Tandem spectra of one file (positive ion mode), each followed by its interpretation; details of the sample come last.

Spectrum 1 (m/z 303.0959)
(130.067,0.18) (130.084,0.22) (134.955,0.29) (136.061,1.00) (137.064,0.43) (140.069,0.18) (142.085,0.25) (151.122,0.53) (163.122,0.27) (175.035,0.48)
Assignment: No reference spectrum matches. Formula: undetermined. Eluted at 98 s.

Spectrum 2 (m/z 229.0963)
(108.067,0.05) (121.075,1.00)(C7H9N2+) (122.081,0.12) (135.090,0.07) (150.079,0.05) (155.061,0.05)(C10H7N2+) (163.086,0.06)(C9H11N2O+) (169.079,0.44) (211.090,0.17) (212.117,0.09)
Assignment: Ion formula probably C13H13N2O2+. Estimated probability 0.63. Eluted at 99 s.

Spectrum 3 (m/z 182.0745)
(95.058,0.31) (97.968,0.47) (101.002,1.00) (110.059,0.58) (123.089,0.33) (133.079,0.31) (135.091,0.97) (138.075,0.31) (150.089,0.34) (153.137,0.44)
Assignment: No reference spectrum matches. Formula: undetermined. Eluted at 100 s.

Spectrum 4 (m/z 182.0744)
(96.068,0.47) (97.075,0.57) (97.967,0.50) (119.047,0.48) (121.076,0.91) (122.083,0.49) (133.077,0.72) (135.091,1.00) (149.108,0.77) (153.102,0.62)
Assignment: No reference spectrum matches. Formula: undetermined. Eluted at 105 s.

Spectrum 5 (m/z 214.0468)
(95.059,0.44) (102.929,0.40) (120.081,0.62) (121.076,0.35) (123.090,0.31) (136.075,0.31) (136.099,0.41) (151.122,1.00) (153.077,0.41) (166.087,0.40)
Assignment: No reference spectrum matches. Formula: undetermined. Eluted at 108 s.

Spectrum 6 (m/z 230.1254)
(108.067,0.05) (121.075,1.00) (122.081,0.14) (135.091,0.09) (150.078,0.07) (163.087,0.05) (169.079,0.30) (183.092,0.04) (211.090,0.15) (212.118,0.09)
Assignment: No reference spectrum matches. Formula candidates: C13H16N3O+ (68% of fragment height). Eluted at 108 s.

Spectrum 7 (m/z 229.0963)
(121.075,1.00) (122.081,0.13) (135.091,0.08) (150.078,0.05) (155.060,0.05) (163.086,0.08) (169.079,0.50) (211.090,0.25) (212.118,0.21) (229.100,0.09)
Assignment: Ion formula probably C13H13N2O2+. Eluted at 113 s.

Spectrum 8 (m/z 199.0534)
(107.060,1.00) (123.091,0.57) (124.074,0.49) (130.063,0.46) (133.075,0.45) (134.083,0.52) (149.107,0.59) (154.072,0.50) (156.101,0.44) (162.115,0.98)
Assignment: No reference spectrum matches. Formula: undetermined. Eluted at 120 s.

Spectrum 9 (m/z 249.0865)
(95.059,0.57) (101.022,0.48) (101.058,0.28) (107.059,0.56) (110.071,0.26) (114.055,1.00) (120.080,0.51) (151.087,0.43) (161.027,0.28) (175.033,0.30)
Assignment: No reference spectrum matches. Formula candidates: C12H13N2O4+ (76% of fragment height); C9H17N2O4S+ (88% of fragment height). Small ions: 114.055 C5H8NO2+. Eluted at 121 s.

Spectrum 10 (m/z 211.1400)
(95.059,0.04) (121.075,0.09)(C7H9N2+) (122.083,0.06) (123.091,0.06)(C7H11N2+) (135.091,0.07)(C8H11N2+) (136.099,0.44) (151.122,1.00)(C9H15N2+) (152.126,0.11) (193.133,0.16)(C11H17N2O+) (211.144,0.07)(C11H19N2O2+ precursor)
Assignment: Ion C11H19N2O2+, likely [M+H]+ of C11H18N2O2; structure open. Estimated probability 0.75. Eluted at 123 s.

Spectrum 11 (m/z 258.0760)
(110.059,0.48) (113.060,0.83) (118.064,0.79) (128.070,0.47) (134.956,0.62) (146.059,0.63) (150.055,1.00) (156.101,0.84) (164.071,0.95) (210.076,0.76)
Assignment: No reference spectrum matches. Formula candidates: C11H16NO4S+ (77% of fragment height). Eluted at 125 s.

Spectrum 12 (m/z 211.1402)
(121.075,0.08)(C7H9N2+) (122.083,0.06) (123.091,0.06)(C7H11N2+) (135.091,0.07)(C8H11N2+) (136.099,0.36) (151.122,1.00)(C9H15N2+) (152.126,0.07) (165.102,0.14)(C9H13N2O+) (193.134,0.17)(C11H17N2O+) (211.144,0.07)(C11H19N2O2+ precursor)
Assignment: Ion C11H19N2O2+, likely [M+H]+ of C11H18N2O2; structure open. Estimated probability 0.74. Eluted at 127 s.

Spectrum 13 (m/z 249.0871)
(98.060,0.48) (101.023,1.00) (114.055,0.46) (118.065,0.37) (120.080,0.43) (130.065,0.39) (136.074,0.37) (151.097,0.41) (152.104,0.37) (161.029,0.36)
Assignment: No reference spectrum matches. Formula candidates: C9H17N2O4S+ (91% of fragment height). Small ions: 114.055 C5H8NO2+. Eluted at 128 s.

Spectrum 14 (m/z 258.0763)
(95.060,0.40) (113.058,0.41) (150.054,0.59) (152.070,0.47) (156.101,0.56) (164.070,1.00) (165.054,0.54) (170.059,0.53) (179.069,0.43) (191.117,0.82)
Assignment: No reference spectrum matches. Formula: undetermined. Eluted at 131 s.

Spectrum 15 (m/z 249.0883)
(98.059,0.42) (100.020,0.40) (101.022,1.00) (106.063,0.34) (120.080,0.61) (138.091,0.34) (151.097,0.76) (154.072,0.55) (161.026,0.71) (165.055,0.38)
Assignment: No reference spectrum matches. Formula candidates: C9H17N2O4S+ (84% of fragment height). Eluted at 132 s.

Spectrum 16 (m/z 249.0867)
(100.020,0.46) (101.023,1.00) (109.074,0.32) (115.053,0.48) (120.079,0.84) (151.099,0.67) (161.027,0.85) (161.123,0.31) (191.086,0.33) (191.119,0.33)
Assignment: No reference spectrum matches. Formula candidates: C12H13N2O4+ (60% of fragment height); C9H17N2O4S+ (82% of fragment height). If right, neutral C12H12N2O4, [M+H]+. If C12H13N2O4+: fragments: 120.079 C8H10N+, 115.053 C9H7+, 109.074 C6H9N2+, 101.023 C4H5O3+. Eluted at 134 s.

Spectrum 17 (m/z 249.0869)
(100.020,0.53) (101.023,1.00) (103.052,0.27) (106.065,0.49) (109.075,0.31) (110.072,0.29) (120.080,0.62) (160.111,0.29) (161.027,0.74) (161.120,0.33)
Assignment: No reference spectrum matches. Formula: undetermined. Eluted at 135 s.

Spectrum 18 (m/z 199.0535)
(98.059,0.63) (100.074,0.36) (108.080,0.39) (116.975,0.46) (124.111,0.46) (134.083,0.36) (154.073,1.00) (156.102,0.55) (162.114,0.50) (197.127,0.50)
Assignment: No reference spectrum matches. Formula: undetermined. Eluted at 139 s.

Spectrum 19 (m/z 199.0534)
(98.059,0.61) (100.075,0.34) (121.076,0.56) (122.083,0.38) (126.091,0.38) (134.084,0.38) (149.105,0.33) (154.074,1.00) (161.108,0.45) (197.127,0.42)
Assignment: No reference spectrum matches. Formula candidates: C8H11N2O2S+ (58% of fragment height). Eluted at 140 s.

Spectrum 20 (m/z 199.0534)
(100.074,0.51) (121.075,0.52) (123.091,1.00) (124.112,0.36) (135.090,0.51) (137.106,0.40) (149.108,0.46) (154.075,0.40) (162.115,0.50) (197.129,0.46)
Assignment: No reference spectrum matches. Formula candidates: C8H11N2O2S+ (51% of fragment height). Eluted at 142 s.

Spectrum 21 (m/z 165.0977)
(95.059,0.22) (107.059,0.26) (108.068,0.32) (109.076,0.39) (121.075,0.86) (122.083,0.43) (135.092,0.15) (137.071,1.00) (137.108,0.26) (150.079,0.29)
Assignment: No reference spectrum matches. Formula: undetermined. Eluted at 150 s.

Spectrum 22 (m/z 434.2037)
(104.052,0.50)(C4H10NS+) (113.070,0.14)(C5H9N2O+) (115.086,0.43)(C5H11N2O+) (146.063,0.42)(C6H12NOS+) (159.077,1.00)(C6H11N2O3+) (174.059,0.33)(C7H12NO2S+) (186.124,0.16) (190.118,0.37)(C7H16N3O3+) (230.114,0.87) (261.155,0.27)
Assignment: Ion C17H32N5O6S+, likely [M+H]+ of C17H31N5O6S; structure open. Estimated probability 0.81. Eluted at 221 s.
Structure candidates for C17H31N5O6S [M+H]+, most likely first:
- 0.11 CNC(=O)NCCCC(NC(=O)C(C)NC(=O)C(CCSC)NC(C)=O)C(=O)O (in silico)
- 0.89 something else

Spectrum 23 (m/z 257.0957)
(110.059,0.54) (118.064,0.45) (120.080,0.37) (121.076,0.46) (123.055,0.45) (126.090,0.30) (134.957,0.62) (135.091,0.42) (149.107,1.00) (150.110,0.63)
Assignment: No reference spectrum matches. Formula: undetermined. Small ions: 150.110 C6H16NO3+. Eluted at 223 s.

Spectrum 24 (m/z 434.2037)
(104.052,0.38)(C4H10NS+) (113.070,0.14)(C5H9N2O+) (115.086,0.45)(C5H11N2O+) (146.063,0.51)(C6H12NOS+) (159.076,1.00)(C6H11N2O3+) (174.058,0.35)(C7H12NO2S+) (186.123,0.18)(C8H16N3O2+) (190.118,0.42)(C7H16N3O3+) (230.113,0.88)(C9H16N3O4+) (261.156,0.29)
Assignment: Ion C17H32N5O6S+, likely [M+H]+ of C17H31N5O6S; structure open. Estimated probability 0.81. Eluted at 224 s.
Structure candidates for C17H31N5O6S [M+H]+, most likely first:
- 0.11 CNC(=O)NCCCC(NC(=O)C(C)NC(=O)C(CCSC)NC(C)=O)C(=O)O (in silico)
- 0.89 something else

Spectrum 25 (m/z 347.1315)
(95.059,0.70)(C5H7N2+) (104.999,0.23) (112.086,0.26)(C5H10N3+) (128.081,0.53)(C5H10N3O+) (133.031,0.85) (137.023,0.86)(C7H5O3+) (211.119,1.00)(C9H15N4O2+) (221.095,0.38) (325.201,0.24) (347.134,0.23)(C16H19N4O5+ precursor)
Assignment: Ion formula probably C16H19N4O5+. Estimated probability 0.51. Eluted at 227 s.
Structure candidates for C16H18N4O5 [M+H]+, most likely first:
- 0.23 CC1OC(c2cccc(O)c2O)=NC1C(=O)N(O)CCc1c[nH]cn1
- 0.20 OPV, CC1ON(CCc2cnc[nH]2)C(=O)C1NC(=O)c1cccc(O)c1O
- 0.57 something else

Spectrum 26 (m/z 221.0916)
(104.050,0.25)(C7H6N+) (104.998,0.17) (105.069,0.78)(C8H9+) (106.064,0.17)(C7H8N+) (111.043,0.22)(C6H7O2+) (132.079,0.15)(C9H10N+) (134.955,0.14) (189.069,0.19) (191.086,1.00) (192.092,0.33)
Assignment: Ion formula probably C11H13N2O3+. A better scan would help confirm this. Estimated probability 0.74. Eluted at 228 s.

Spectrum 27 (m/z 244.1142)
(96.043,0.25)(C5H6NO+) (110.059,0.12)(C6H8NO+) (111.043,0.13)(C6H7O2+) (124.075,0.12)(C7H10NO+) (134.096,0.43)(C9H12N+) (138.091,1.00)(C8H12NO+) (152.107,0.21)(C9H14NO+) (180.102,0.58)(C10H14NO2+) (185.107,0.71) (198.112,0.12)(C10H16NO3+)
Assignment: Ion formula probably C11H18NO5+. This spectrum alone may not be enough to confirm it. Estimated probability 0.60. Eluted at 230 s.

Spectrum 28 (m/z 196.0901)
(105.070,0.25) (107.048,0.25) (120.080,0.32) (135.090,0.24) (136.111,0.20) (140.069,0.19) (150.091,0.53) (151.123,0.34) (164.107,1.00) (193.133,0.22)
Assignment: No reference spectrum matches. Formula: undetermined. Eluted at 231 s.

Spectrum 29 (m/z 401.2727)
(115.086,0.25)(C5H11N2O+) (128.106,1.00)(C7H14NO+) (129.102,0.29)(C6H13N2O+) (140.106,0.33)(C8H14NO+) (147.113,0.47)(C6H15N2O2+) (156.101,0.40)(C8H14NO2+) (158.096,0.70)(C11H12N+) (214.087,0.44)(C13H12NO2+) (231.113,0.51) (401.275,0.28)(C19H37N4O5+ precursor)
Assignment: Ion C19H37N4O5+, likely [M+H]+ of C19H36N4O5; structure open. Likely class: Polypeptides. A better scan would help confirm this. Estimated probability 0.93. Eluted at 233 s.

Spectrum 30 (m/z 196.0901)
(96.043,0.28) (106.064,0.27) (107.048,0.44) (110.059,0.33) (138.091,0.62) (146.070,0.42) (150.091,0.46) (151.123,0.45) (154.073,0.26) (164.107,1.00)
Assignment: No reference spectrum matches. Formula: undetermined. Eluted at 236 s.

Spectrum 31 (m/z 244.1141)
(96.043,0.22)(C5H6NO+) (111.043,0.17)(C6H7O2+) (134.096,0.33)(C9H12N+) (138.091,0.77)(C8H12NO+) (152.106,0.14)(C9H14NO+) (180.102,0.45)(C10H14NO2+) (185.107,1.00) (186.110,0.14) (198.112,0.12)(C10H16NO3+) (227.118,0.17)
Assignment: Ion formula probably C11H18NO5+. This spectrum alone may not be enough to confirm it. Estimated probability 0.62. Eluted at 237 s.

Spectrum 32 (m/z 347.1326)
(128.106,1.00)(C7H14NO+) (129.110,0.08) (132.101,0.38)(C6H14NO2+) (156.101,0.11)(C8H14NO2+) (174.112,0.20)
Assignment: Ion C16H19N4O5+, likely [M+H]+ of C16H18N4O5; structure open. A better scan would help confirm this. Estimated probability 0.75. Eluted at 238 s.
Structure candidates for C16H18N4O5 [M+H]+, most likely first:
- 0.22 CC1OC(c2cccc(O)c2O)=NC1C(=O)N(O)CCc1c[nH]cn1
- 0.16 OPV, CC1ON(CCc2cnc[nH]2)C(=O)C1NC(=O)c1cccc(O)c1O
- 0.62 something else

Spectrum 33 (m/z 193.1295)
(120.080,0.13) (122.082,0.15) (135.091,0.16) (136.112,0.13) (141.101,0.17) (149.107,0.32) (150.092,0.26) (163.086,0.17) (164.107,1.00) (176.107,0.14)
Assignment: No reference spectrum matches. Formula: undetermined. Eluted at 248 s.

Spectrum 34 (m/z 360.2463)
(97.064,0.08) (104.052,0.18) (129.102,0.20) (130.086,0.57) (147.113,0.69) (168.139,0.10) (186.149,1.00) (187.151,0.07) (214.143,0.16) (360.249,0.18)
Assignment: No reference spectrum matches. Formula candidates: C17H34N3O5+ (79% of fragment height). Eluted at 250 s.

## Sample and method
Sample origin: Photorhabdus or Xenorhabdus
Mass spectrometer: impact
Preparation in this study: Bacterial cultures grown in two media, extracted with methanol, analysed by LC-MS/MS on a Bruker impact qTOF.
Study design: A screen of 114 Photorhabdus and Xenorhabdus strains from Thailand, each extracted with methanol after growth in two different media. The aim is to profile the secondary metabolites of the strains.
Sample: extract: methanol; material: bacterial culture extract; method: Bruker impact qTOF LC-MS/MS
Data set: PhotoXeno Thai screen
